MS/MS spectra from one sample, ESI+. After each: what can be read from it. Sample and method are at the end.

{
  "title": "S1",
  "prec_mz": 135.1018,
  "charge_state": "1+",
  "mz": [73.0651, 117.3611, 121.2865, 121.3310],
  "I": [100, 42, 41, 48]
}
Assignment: The ion is C6H15O3+. A better scan would help confirm this. Much of the strong signal is not assigned to this ion. RT 1.8 min. Collision energy 30.

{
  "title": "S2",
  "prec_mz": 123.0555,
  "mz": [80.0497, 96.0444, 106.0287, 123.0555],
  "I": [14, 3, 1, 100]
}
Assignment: [M+H]+ of C6H6N2O, probably Nicotinamide, NC(=O)c1cccnc1. Likely class: Pyridines and derivatives. RT 1.8 min. Collision energy 30.
Ranked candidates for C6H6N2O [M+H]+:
  Nicotinamide, NC(=O)c1cccnc1: 88%
  not listed: 12%
Annotated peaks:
  80.0497: C5H6N+ (HNCO lost)
  96.0444: C5H6NO+ (HCN lost)
  106.0287: C6H4NO+ (NH3 lost)
  123.0555: precursor

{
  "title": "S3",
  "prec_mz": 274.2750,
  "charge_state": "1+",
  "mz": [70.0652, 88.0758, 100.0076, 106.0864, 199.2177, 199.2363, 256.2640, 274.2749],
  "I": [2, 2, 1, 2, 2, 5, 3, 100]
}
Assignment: Likely formula C16H35NO2 ([M+H]+, ion C16H36NO2+). RT 1.8 min. Collision energy 30.
Ranked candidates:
  Lauryldiethanolamine, CCCCCCCCCCCCN(CCO)CCO as [M+H]+: 49%
  Palmitic acid, CCCCCCCCCCCCCCCC(=O)O as [M+NH4]+: 13%
  not listed: 38%
Annotated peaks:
  70.0652: C4H8N+
  88.0758: C4H10NO+
  106.0864: C4H12NO2+
  256.2640: C16H34NO+ (H2O lost)
  274.2749: precursor

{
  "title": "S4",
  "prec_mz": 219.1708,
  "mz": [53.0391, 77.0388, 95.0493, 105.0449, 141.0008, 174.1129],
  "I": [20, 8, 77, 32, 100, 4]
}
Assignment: Tentative composition C10H23N2O3+. This spectrum alone may not be enough to confirm it. RT 1.8 min. Collision energy 30.

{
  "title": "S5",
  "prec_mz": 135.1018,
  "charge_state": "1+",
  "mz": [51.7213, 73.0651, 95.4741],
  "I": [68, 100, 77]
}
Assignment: The ion is C6H15O3+. A better scan would help confirm this. Much of the strong signal is not assigned to this ion. RT 1.8 min. Collision energy 30.

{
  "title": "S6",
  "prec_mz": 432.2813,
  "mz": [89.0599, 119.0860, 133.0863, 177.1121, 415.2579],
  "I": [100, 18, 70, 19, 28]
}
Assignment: [M+NH4]+ of C18H38O10, probably Nonaethylene glycol, OCCOCCOCCOCCOCCOCCOCCOCCOCCO. Likely class: Organooxygen compounds. RT 1.8 min. Collision energy 30.
Ranked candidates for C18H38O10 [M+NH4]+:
  Nonaethylene glycol, OCCOCCOCCOCCOCCOCCOCCOCCOCCO: 87%
  not listed: 13%
Annotated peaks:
  89.0599: C4H9O2+ (piece *CCOCCO)
  119.0860: C9H11+
  133.0863: C6H13O3+ (piece *CCOCCOCCO)
  177.1121: C8H17O4+ (piece *CCOCCOCCOCCO)

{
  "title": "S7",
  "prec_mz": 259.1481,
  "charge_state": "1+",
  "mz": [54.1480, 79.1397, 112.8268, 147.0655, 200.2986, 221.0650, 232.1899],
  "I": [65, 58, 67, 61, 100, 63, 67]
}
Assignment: Tentative composition C12H23N2O2S+. A better scan would help confirm this. Much of the strong signal is not assigned to this ion. RT 1.9 min. Collision energy 30.

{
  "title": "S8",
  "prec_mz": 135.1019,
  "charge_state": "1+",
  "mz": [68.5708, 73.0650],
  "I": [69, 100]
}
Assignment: Likely formula C6H14O3 ([M+H]+, ion C6H15O3+). Likely class: Organooxygen compounds. A better scan would help confirm this. RT 1.9 min. Collision energy 30.
Ranked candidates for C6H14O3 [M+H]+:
  2-(2-Ethoxyethoxy)ethanol, CCOCCOCCO: 36%
  not listed: 64%
Annotated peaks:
  73.0650: C4H9O+ (C2H6O2 lost)

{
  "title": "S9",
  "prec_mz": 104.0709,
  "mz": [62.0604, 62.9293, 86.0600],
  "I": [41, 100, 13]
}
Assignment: The ion is C4H10NO2+. Much of the strong signal is not assigned to this ion. RT 1.9 min. Collision energy 30.

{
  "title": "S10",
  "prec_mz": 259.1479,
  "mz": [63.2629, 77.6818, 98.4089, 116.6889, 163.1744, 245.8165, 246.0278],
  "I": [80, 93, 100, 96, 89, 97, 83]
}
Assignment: Tentative composition C12H23N2O2S+. A better scan would help confirm this. Much of the strong signal is not assigned to this ion. RT 1.9 min. Collision energy 30.

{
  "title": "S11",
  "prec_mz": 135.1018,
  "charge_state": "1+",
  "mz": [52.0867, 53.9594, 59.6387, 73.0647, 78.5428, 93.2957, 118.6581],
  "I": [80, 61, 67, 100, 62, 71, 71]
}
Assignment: The ion is C6H15O3+. A better scan would help confirm this. Much of the strong signal is not assigned to this ion. RT 1.9 min. Collision energy 30.

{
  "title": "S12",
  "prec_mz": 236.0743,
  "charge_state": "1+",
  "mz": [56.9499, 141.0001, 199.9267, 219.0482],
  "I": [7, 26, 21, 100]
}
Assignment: Tentative composition C12H14NO2S+. RT 1.9 min. Collision energy 30.
Annotated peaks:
  141.0001: C6H5O2S+ (C6H9N lost)
  219.0482: C12H11O2S+ (NH3 lost)

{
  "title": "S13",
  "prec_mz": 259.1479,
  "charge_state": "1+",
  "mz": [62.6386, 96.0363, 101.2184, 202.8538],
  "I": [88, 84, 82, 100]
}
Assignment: Tentative composition C12H23N2O2S+. A better scan would help confirm this. Much of the strong signal is not assigned to this ion. RT 2.0 min. Collision energy 30.

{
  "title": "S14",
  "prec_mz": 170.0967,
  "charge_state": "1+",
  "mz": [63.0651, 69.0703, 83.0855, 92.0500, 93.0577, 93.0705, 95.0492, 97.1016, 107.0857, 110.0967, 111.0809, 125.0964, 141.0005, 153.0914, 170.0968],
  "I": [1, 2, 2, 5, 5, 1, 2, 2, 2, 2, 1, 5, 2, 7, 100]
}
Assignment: The ion is C12H12N+. RT 2.0 min. Collision energy 30.

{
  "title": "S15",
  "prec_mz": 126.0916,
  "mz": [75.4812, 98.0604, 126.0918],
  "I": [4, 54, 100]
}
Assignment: The ion is C7H12NO+. A better scan would help confirm this. RT 2.0 min. Collision energy 30.
Annotated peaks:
  98.0604: C5H8NO+ (C2H4 lost)
  126.0918: precursor

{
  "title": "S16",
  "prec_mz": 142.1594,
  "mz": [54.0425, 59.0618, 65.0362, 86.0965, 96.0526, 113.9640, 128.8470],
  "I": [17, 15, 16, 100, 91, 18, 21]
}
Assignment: The ion is C9H20N+. A better scan would help confirm this. Much of the strong signal is not assigned to this ion. RT 2.0 min. Collision energy 30.

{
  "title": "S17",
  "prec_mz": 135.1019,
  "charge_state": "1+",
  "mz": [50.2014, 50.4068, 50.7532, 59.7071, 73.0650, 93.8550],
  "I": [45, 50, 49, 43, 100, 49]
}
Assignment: The ion is C6H15O3+. A better scan would help confirm this. Much of the strong signal is not assigned to this ion. RT 2.0 min. Collision energy 30.

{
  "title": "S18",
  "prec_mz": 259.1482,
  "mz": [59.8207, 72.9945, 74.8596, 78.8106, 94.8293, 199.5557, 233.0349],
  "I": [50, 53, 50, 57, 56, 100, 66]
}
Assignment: Tentative composition C12H23N2O2S+. A better scan would help confirm this. Much of the strong signal is not assigned to this ion. RT 2.0 min. Collision energy 30.

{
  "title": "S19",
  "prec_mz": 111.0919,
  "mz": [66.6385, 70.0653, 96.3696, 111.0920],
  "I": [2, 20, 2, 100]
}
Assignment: The ion is C6H11N2+. A better scan would help confirm this. RT 2.0 min. Collision energy 30.
Annotated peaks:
  70.0653: C4H8N+ (C2H3N lost)
  111.0920: precursor

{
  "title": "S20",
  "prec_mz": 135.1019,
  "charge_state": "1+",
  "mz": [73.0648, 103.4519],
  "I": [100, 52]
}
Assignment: Likely formula C6H14O3 ([M+H]+, ion C6H15O3+). Likely class: Organooxygen compounds. A better scan would help confirm this. RT 2.0 min. Collision energy 30.
Ranked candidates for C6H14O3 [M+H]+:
  2-(2-Ethoxyethoxy)ethanol, CCOCCOCCO: 37%
  not listed: 63%
Annotated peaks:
  73.0648: C4H9O+ (C2H6O2 lost)

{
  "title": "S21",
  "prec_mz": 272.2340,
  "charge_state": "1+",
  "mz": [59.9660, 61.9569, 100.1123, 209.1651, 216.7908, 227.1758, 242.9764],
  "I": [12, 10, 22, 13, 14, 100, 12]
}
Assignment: Tentative formulas, best first: C14H30N3O2+ (57% of fragment height). The first would be C14H29N3O2 as [M+H]+. Under C14H30N3O2+: peaks explained: 227.1758 C12H23N2O2+, 209.1651 C12H21N2O+, 100.1123 C6H14N+. Mass differences fit C2H7N to 227.1758. RT 2.1 min. Collision energy 30.

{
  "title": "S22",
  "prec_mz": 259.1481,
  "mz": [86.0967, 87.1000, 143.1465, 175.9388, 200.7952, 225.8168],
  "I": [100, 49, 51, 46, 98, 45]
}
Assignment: Tentative composition C12H23N2O2S+. A better scan would help confirm this. Much of the strong signal is not assigned to this ion. RT 2.1 min. Collision energy 30.

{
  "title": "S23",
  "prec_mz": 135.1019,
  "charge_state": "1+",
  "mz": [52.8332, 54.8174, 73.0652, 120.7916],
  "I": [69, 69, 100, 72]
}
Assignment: The ion is C6H15O3+. A better scan would help confirm this. Much of the strong signal is not assigned to this ion. RT 2.1 min. Collision energy 30.

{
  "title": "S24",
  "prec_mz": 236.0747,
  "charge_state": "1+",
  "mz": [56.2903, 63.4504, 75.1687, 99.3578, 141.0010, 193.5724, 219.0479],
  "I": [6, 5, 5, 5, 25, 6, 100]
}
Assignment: [M+NH4]+ of C12H10O2S: Diphenylsulfone, O=S(=O)(c1ccccc1)c1ccccc1. Likely class: Benzene and substituted derivatives. RT 2.1 min. Collision energy 30.
Ranked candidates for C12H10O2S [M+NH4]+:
  Diphenylsulfone, O=S(=O)(c1ccccc1)c1ccccc1: 95%
  not listed: 5%
Annotated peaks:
  141.0010: C6H5O2S+ (piece *S(=O)(=O)c1ccccc1)
  219.0479: C12H11O2S+ (NH3 lost)

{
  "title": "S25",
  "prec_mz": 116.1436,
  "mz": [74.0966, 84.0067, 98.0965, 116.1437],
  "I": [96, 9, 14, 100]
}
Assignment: Likely formula C7H17N ([M+H]+, ion C7H18N+). Likely class: Organonitrogen compounds. RT 2.1 min. Collision energy 30.
Ranked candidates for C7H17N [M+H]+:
  CCCN(CC)CC: 25%
  N-methyl-N-propan-2-ylpropan-2-amine, CC(C)N(C)C(C)C: 5%
  N-methyl-N-propan-2-ylpropan-1-amine, CCCN(C)C(C)C: 4%
  not listed: 66%
Annotated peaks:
  74.0966: C4H12N+ (C3H6 lost)
  116.1437: precursor

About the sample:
Organism: Homo sapiens
Acquired on: Thermo Q Exactive Plus Orbitrap
Study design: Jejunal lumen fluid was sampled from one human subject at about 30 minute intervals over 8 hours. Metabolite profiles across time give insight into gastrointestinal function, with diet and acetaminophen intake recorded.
This injection: method: HILIC, positive mode; material: jejunum lumen supernatant; time: time point 19; factor: Time point 19
Data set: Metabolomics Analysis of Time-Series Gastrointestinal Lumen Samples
